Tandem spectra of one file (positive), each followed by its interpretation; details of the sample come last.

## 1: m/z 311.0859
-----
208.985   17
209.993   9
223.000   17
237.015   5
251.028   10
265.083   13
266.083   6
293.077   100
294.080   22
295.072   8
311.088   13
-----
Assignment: Mass differences fit H2O to 293.077, CH2O2 to 265.083. Candidate ion formulas, none certain: C13H15N2O7+ (score 0.70, explains 65%); C11H20O8P+ (score 0.23, explains 67%). Top candidate: [M+H]+ of C13H14N2O7. Under C13H15N2O7+: fragments: 293.077 C13H13N2O6+, 265.083 C12H13N2O5+, 251.028 C10H7N2O6+, 237.015 C9H5N2O6+. Observed at 727 s.

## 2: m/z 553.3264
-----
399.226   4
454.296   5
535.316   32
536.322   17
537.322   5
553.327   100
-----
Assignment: Mass differences fit H2O to 535.316. Candidate ion formulas, none certain: C32H45N2O6+ (score 0.39, explains 86%). Observed at 816 s.

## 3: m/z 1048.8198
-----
273.252   5
307.262   4
309.278   100 "C20H37O2+"
310.282   22
311.283   5
335.295   3
353.305   7 "C22H41O3+"
441.359   3
1044.755   3
1048.824   40 "C58H114NO14+ precursor"
-----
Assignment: Tentative composition C58H114NO14+. Observed at 1197 s.
Candidates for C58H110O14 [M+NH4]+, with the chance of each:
CCCCCCCCC=CCCCCCCCC(=O)OCCOCCOCCOCCOCCOCCOCCOCCOCCOCCOCCOC(=O)CCCCCCCC=CCCCCCCCC (in silico): 20%
none of these: 80%

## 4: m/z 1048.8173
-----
265.254   3
291.268   5 "C20H35O+"
309.278   100 "C20H37O2+"
310.282   23
311.287   3
335.293   6 "C22H39O2+"
353.306   6 "C22H41O3+"
636.537   3
1044.753   4
1048.827   32 "C58H114NO14+ precursor"
-----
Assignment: Tentative composition C58H114NO14+. Observed at 1203 s.
Candidates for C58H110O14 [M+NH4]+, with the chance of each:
CCCCCCCCC=CCCCCCCCC(=O)OCCOCCOCCOCCOCCOCCOCCOCCOCCOCCOCCOC(=O)CCCCCCCC=CCCCCCCCC (in silico): 20%
none of these: 80%

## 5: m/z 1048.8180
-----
265.248   4
269.283   5 "C18H37O+"
291.267   3
309.278   100 "C20H37O2+"
310.281   40
310.316   5
311.285   3
335.294   3
353.306   9 "C22H41O3+"
441.355   4
783.538   4
1044.754   3
1048.826   39 "C58H114NO14+ precursor"
-----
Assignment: Tentative composition C58H114NO14+. Observed at 1205 s.
Candidates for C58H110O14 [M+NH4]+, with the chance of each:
CCCCCCCCC=CCCCCCCCC(=O)OCCOCCOCCOCCOCCOCCOCCOCCOCCOCCOCCOC(=O)CCCCCCCC=CCCCCCCCC (in silico): 20%
none of these: 80%

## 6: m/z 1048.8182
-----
309.278   100 "C20H37O2+"
310.282   20
311.284   3
335.291   5
353.304   5 "C22H41O3+"
441.353   7 "C33H45+"
636.532   3
914.095   5
1045.756   3
1048.823   32 "C58H114NO14+ precursor"
-----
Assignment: Tentative composition C58H114NO14+. Observed at 1207 s.
Candidates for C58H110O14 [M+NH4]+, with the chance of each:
CCCCCCCCC=CCCCCCCCC(=O)OCCOCCOCCOCCOCCOCCOCCOCCOCCOCCOCCOC(=O)CCCCCCCC=CCCCCCCCC (in silico): 20%
none of these: 80%

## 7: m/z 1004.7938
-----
291.268   4
309.279   100 "C20H37O2+"
310.281   22
311.282   4
353.306   6 "C22H41O3+"
441.357   7 "C26H49O5+"
559.502   3
1000.724   5
1001.721   8
1002.722   6
1004.797   22 "C56H110NO13+ precursor"
-----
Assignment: Tentative composition C56H110NO13+. Observed at 1217 s.
Candidates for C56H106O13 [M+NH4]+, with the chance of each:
CCCCCCCCC=CCCCCCCCC(=O)OCCOCCOCCOCCOCCOCCOCCOCCOCCOCCOC(=O)CCCCCCCC=CCCCCCCCC (in silico): 14%
none of these: 86%

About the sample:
Organism: Sorangium cellulosum
Instrument: maXis 4G
This injection: extract: culture extract; strain: So ce38; medium: H medium; method: auto-MS2
Study: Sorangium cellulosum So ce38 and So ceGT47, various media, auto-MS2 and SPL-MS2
